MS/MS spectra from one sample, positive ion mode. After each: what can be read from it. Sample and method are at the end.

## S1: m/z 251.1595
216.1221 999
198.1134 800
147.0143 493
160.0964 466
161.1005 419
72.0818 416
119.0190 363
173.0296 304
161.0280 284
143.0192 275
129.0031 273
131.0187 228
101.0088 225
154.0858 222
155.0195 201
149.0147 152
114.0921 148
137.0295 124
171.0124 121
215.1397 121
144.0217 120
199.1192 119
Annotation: Ion formula C10H23N2O5+; adduct and structure open. This scan alone may not settle the call. Much of the strong signal is not assigned to this ion. RT 0.2 min.

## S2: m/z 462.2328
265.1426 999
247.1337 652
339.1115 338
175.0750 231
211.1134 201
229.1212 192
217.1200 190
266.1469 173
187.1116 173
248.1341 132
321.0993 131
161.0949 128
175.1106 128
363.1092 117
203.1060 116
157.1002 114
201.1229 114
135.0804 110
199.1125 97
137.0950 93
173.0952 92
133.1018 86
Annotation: By mass alone: 135.0804 C9H11O+, 133.1018 C10H13+. RT 2.9 min.

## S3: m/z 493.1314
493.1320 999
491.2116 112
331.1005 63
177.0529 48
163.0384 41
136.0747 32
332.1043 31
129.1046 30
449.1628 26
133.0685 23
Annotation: Tentative composition C21H26NaO12+. RT 3.0 min.

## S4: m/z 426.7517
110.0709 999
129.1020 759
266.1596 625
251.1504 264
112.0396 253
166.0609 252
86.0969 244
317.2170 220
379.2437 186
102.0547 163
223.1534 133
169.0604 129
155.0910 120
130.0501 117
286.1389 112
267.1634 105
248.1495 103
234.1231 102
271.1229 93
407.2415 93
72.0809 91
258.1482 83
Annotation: By mass alone: 169.0604 C7H9N2O3+, 130.0501 C5H8NO3+, 112.0396 C5H6NO2+, 110.0709 C5H8N3+, 102.0547 C4H8NO2+, 86.0969 C5H12N+, 72.0809 C4H10N+. Commonly read as 110.0709 (histidine immonium), 86.0969 (leucine or isoleucine immonium), though other structures fit. RT 3.2 min.

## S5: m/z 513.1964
265.1429 999 C15H21O4+
247.1314 353
187.1115 254 C13H15O+
229.1220 247 C15H17O2+
175.0743 217 C11H11O2+
109.0277 208 C6H5O2+
266.1475 192
217.1238 177
201.1262 176
199.1125 164 C14H15O+
161.0957 162 C11H13O+
203.1047 160
211.1122 152 C15H15O+
127.0392 151 C6H7O3+
147.0799 142 C10H11O+
173.1343 130
175.1112 121 C12H15O+
135.0801 120 C9H11O+
165.0921 112
248.1375 98
193.0885 89
219.1355 87
Annotation: Likely formula C24H32O12 ([M+H]+, ion C24H33O12+). RT 3.2 min.

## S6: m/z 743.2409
273.0755 999 C15H13O5+
274.0791 171
271.0599 153 C15H11O5+
433.1132 137 C21H21O10+
315.0859 83 C17H15O6+
129.0542 62 C6H9O3+
195.0287 58 C9H7O5+
85.0285 56 C4H5O2+
153.0180 52 C7H5O4+
595.1680 48 C27H31O15+
339.0862 42 C19H15O6+
383.1134 40 C21H19O7+
263.0551 40
435.1282 37
434.1166 30
147.0647 30
281.0656 27
401.1237 24
145.0495 23
275.0824 23
297.0754 22
272.0632 21
Annotation: Likely formula C33H42O19 ([M+H]+, ion C33H43O19+). Class: Flavonoids. RT 3.2 min.
Structure candidates for C33H42O19 [M+H]+, most likely first: CC1OC(OCC2OC(Oc3cc(O)c4c(c3)OC(c3ccc(OC5OC(CO)C(O)C(O)C5O)cc3)CC4=O)C(O)C(O)C2O)C(O)C(O)C1O: 8% | CC1OC(OC2C(Oc3cc(O)c4c(c3)OC(c3ccc(O)cc3)CC4=O)OC(COC3OC(CO)C(O)C(O)C3O)C(O)C2O)C(O)C(O)C1O (in silico): 8% | CC1OC(OC2C(Oc3cc(O)c4c(c3)OC(c3ccc(O)cc3)CC4=O)OC(CO)C(O)C2O)C(O)C(O)C1OC1OC(CO)C(O)C(O)C1O: 6% | CC1OC(OC2C(Oc3cc(O)c4c(c3)OC(c3ccc(OC5OC(CO)C(O)C(O)C5O)cc3)CC4=O)OC(CO)C(O)C2O)C(O)C(O)C1O: 4% | not listed: 74%

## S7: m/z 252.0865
120.0804 999 C8H10N+
146.0600 335 C9H8NO+
118.0644 138 C8H8N+
103.0546 102 C8H7+
121.0848 80
188.0691 63
206.0806 34
128.0467 31
147.0623 25
119.0497 20
Annotation: Tentatively n-carboxyacetyl-d-phenylalanine, O=C(O)CC(=O)NC(Cc1ccccc1)C(=O)O (C12H13NO5, [M+H]+). RT 3.3 min.
Structure candidates for C12H13NO5 [M+H]+, most likely first: n-carboxyacetyl-d-phenylalanine, O=C(O)CC(=O)NC(Cc1ccccc1)C(=O)O: 52% | not listed: 48%

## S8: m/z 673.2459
673.2475 999 precursor
203.0526 681 C6H12NaO6+
587.1790 268
543.1910 208
493.1841 199 C26H30NaO8+
629.2559 130 C31H42NaO12+ loss of CO2
219.0174 101
449.1933 100 C25H30NaO6+
158.9960 90
177.0069 88
588.1846 84
511.1947 82
425.1972 79
545.1725 78
161.0593 76 C10H9O2+
630.2585 65
397.2012 64 C24H29O5+
544.1951 62
525.1793 53
569.1686 51
501.1799 50
345.1111 48
Annotation: Tentatively CC1(C)OC2CC(=O)OCC23C1CC(=O)C1(C)C3CCC(C)(C(OC2OC(CO)C(O)C(O)C2O)c2ccoc2)C12OC2C(=O)O or a related isomer (C32H42O14, [M+Na]+). RT 3.6 min.
Structure candidates for C32H42O14 [M+Na]+, most likely first: CC1(C)OC2CC(=O)OCC23C1CC(=O)C1(C)C3CCC(C)(C(OC2OC(CO)C(O)C(O)C2O)c2ccoc2)C12OC2C(=O)O: 52% | Ichangin 4-glucoside, CC(C)(O)C1CC(=O)C2(C)C(CCC3(C)C(c4ccoc4)OC(=O)C4OC432)C12COC(=O)CC2OC1OC(CO)C(O)C(O)C1O: 5% | not listed: 43%

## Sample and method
Source given for the study: food metagenome
Mass spectrometer: maXis
Preparation in this study: Foods extracted in ethanol; C18 reversed-phase UHPLC on a Bruker maXis Impact, positive polarity LC-MS/MS.
This injection: method: C18 RP-UHPLC, positive mode, maXis Impact; material: food; dose: 10x dilution; extract: ethanol
Title: FOOD Project - Plate 1
